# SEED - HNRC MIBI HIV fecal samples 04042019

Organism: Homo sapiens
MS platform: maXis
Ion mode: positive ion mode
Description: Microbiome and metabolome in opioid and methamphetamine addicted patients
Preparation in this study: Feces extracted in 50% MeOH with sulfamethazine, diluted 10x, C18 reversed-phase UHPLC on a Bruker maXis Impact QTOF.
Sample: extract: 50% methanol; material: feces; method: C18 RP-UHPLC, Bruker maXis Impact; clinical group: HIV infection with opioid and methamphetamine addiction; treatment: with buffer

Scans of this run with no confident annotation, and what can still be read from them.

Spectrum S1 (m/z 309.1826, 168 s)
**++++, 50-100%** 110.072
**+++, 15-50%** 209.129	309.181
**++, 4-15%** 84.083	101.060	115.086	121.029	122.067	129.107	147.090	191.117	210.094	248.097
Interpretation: Ion formula probably C16H25N2O4+. The call may need more than this one scan.
Possible structures for C16H24N2O4 [M+H]+ (probability): CC(=O)NC(C(=O)NC(CO)Cc1ccc(O)cc1)C(C)C (in silico) (10%) | other (90%)
Assigned peaks: 101.060: C5H9O2+ | 115.086: C5H11N2O+ (loss of C11H14O3) | 121.029: C7H5O2+ (loss of C9H20N2O2) | 147.090: C9H11N2+ (loss of C7H14O4) | 191.117: C11H15N2O+ (loss of C5H10O3) | 209.129: C11H17N2O2+ (loss of C5H8O2) | 309.181: C16H25N2O4+ precursor

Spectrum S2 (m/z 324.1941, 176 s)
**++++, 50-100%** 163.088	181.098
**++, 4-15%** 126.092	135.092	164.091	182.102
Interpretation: Ranked ion formulas (unconfirmed): C14H31NO5P+, score 0.34.

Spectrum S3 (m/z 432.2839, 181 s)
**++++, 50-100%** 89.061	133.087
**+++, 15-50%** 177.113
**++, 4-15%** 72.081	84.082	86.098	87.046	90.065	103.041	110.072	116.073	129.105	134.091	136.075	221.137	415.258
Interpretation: Likely Nonaethylene glycol, OCCOCCOCCOCCOCCOCCOCCOCCOCCO (C18H38O10, [M+NH4]+). Likely class: Organooxygen compounds.
Possible structures for C18H38O10 [M+NH4]+ (probability): Nonaethylene glycol, OCCOCCOCCOCCOCCOCCOCCOCCOCCO (84%) | other (16%)
Assigned peaks: 89.061: C4H9O2+ (*CCOCCO) | 177.113: C8H17O4+ (*CCOCCOCCOCCO) | 221.137: C10H21O5+ (*CCOCCOCCOCCOCCO)

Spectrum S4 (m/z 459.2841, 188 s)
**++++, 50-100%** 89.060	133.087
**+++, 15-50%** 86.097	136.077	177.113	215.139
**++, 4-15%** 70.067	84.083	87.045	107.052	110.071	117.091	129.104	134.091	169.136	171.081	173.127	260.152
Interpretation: By mass alone: 89.060 C4H9O2+, 87.045 C4H7O2+, 86.097 C5H12N+.

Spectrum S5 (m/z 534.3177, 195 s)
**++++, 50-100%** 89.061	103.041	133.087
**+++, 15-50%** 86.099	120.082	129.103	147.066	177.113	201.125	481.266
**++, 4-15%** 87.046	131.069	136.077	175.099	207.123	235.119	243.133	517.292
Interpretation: Ranked ion formulas (unconfirmed): C28H44N3O7+, score 0.36. Mass differences fit NH3 to 517.292. By mass alone: 129.103 C6H13N2O+, 89.061 C4H9O2+.

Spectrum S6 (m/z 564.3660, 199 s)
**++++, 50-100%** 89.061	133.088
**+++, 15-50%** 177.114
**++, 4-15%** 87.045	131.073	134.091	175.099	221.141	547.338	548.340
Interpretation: Mass differences fit NH3 to 547.338. By mass alone: 87.045 C4H7O2+.

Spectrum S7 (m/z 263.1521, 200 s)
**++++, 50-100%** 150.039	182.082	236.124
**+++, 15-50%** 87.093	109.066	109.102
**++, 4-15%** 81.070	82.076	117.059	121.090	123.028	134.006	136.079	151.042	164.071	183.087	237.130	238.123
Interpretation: By mass alone: 109.102 C8H13+, 87.093 C4H11N2+, 81.070 C6H9+.

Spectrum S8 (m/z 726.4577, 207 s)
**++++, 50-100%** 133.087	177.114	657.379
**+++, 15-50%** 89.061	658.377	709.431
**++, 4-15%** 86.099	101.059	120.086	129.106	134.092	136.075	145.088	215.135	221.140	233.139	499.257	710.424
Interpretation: Mass differences fit NH3 to 709.431. By mass alone: 89.061 C4H9O2+.

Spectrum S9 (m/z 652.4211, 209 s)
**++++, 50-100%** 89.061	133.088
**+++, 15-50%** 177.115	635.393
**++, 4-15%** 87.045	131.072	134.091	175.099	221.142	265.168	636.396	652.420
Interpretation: Ion formula probably C32H62NO12+. The call may need more than this one scan.

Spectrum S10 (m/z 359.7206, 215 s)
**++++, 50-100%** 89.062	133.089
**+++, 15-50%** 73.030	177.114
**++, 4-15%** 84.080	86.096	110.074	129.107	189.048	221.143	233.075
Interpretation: By mass alone: 86.096 C5H12N+, 84.080 C5H10N+.

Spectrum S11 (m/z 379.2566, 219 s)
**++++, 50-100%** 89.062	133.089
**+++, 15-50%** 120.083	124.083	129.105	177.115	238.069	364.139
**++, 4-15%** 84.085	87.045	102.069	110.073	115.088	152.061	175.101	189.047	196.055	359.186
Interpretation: By mass alone: 87.045 C4H7O2+.

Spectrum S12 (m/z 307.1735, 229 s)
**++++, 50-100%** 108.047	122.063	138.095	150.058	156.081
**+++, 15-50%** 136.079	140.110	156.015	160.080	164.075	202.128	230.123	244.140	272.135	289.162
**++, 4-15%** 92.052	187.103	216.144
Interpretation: Mass differences fit H2O to 289.162, H2O + NH3 to 272.135.

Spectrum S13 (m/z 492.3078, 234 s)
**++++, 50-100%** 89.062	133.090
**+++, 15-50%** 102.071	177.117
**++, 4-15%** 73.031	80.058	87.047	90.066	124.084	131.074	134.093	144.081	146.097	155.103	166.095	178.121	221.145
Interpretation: By mass alone: 146.097 C10H12N+, 144.081 C10H10N+.

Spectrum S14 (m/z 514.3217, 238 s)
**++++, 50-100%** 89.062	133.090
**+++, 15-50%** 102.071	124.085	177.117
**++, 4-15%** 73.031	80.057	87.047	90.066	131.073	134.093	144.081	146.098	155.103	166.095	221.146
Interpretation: Ion formula probably C23H48NO11+. The call may need more than this one scan. Much of the strong signal is not assigned to this ion.

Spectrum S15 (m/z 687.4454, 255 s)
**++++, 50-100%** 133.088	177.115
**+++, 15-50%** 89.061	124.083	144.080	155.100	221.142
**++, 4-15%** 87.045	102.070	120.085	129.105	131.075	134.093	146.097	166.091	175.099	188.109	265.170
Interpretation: By mass alone: 146.097 C10H12N+, 87.045 C4H7O2+.

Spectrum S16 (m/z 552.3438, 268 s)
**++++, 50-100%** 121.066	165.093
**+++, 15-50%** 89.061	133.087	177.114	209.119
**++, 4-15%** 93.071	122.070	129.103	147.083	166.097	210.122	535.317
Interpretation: By mass alone: 93.071 C7H9+, 89.061 C4H9O2+.

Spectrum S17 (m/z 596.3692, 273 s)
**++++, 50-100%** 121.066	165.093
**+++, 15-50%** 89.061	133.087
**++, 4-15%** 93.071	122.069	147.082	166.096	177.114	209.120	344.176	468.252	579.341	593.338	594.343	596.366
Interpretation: The ion is C28H54NO12+.

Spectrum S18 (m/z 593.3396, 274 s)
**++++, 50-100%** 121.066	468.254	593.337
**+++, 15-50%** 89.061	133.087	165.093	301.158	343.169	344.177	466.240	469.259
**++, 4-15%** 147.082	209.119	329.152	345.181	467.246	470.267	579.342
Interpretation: By mass alone: 89.061 C4H9O2+.

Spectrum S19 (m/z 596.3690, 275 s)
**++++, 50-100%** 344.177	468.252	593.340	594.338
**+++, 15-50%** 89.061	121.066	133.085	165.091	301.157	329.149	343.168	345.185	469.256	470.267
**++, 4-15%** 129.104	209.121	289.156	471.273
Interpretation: The ion is C28H54NO12+. A better scan would help confirm this.

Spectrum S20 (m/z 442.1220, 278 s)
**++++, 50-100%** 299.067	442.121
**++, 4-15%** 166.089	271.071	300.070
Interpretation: Likely Dolutegravir, CC1CCOC2Cn3cc(C(=O)NCc4ccc(F)cc4F)c(=O)c(O)c3C(=O)N12 (C20H19F2N3O5, [M+Na]+). Likely class: Pyridines and derivatives. A better scan would help confirm this.
Possible structures for C20H19F2N3O5 [M+Na]+ (probability): Dolutegravir, CC1CCOC2Cn3cc(C(=O)NCc4ccc(F)cc4F)c(=O)c(O)c3C(=O)N12 (80%) | other (20%)

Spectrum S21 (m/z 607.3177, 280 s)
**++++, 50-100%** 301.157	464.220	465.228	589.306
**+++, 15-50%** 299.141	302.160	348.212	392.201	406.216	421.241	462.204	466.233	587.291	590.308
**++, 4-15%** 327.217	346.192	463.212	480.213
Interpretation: Ion C33H43N4O7+, likely [M+H]+ of C33H42N4O7; structure open.
Assigned peaks: 299.141: C22H19O+ | 301.157: C22H21O+ | 346.192: C22H24N3O+ | 348.212: C15H30N3O6+ | 463.212: C28H31O6+ (loss of C5H12N4O) | 465.228: C28H33O6+ (loss of C5H10N4O) | 589.306: C33H41N4O6+ (loss of H2O)

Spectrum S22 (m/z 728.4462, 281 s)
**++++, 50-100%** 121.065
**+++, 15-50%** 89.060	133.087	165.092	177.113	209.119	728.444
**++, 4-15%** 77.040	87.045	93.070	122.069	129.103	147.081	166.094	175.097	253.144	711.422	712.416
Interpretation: [M+NH4]+ of C34H62O15; best candidate, uncertain: OCCOCCOCCOCCOCCOCCOCCOCCOCCOCCOCCOCCOCCOCCOc1ccccc1. Likely class: Phenol ethers.
Possible structures for C34H62O15 [M+NH4]+ (probability): OCCOCCOCCOCCOCCOCCOCCOCCOCCOCCOCCOCCOCCOCCOc1ccccc1 (61%) | other (39%)
Assigned peaks: 77.040: C6H5+ | 87.045: C4H7O2+ | 89.060: C4H9O2+ | 93.070: C7H9+ | 121.065: C8H9O+ | 147.081: C10H11O+ | 175.097: C8H15O4+ | 177.113: C8H17O4+ | 209.119: C12H17O3+ | 253.144: C14H21O4+ | 712.416: C33H62NO15+ (loss of CH4) | 728.444: C34H66NO15+ precursor

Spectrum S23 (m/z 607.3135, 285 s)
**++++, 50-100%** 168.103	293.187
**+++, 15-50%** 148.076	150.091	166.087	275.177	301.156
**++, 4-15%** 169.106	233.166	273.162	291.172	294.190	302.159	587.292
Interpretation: Ion C33H43N4O7+, likely [M+H]+ of C33H42N4O7; structure open.
Assigned peaks: 148.076: C9H10NO+ | 150.091: C9H12NO+ | 166.087: C9H12NO2+ | 168.103: C9H14NO2+ | 233.166: C14H21N2O+ | 273.162: C21H21+ | 301.156: C17H21N2O3+

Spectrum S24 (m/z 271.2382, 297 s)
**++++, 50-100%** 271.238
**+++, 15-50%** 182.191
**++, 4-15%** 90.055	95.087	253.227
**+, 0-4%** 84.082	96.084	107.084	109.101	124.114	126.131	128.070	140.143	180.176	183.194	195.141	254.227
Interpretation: Ion formula probably C15H31N2O2+.
Assigned peaks: 90.055: C3H8NO2+ (loss of C12H23N) | 109.101: C8H13+ (loss of C7H18N2O2) | 128.070: C6H10NO2+ (loss of C9H21N) | 140.143: C9H18N+ (loss of C6H13NO2) | 182.191: C12H24N+ (loss of C3H7NO2) | 253.227: C15H29N2O+ (loss of H2O) | 271.238: C15H31N2O2+ precursor

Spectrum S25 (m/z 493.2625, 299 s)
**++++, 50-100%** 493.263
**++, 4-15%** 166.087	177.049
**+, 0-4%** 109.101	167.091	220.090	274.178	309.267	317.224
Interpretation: Likely Lurasidone, O=C1C2C3CCC(C3)C2C(=O)N1CC1CCCCC1CN1CCN(c2nsc3ccccc23)CC1 (C28H36N4O2S, [M+H]+). Likely class: Diazinanes.
Possible structures for C28H36N4O2S [M+H]+ (probability): Lurasidone, O=C1C2C3CCC(C3)C2C(=O)N1CC1CCCCC1CN1CCN(c2nsc3ccccc23)CC1 (89%) | O=C1NC(OCC2CCCCC2CN2CCN(c3nsc4ccccc34)CC2)=C2C3CCC(C3)C12 (3%) | other (8%)
Assigned peaks: 109.101: C8H13+ | 166.087: C9H12NO2+ (*N1C(=O)C2C3CCC(C3)C2C1=O) | 177.049: C9H9N2S+ | 220.090: C11H14N3S+ (*N1CCN(c2nsc3ccccc23)CC1) | 493.263: C28H37N4O2S+ precursor
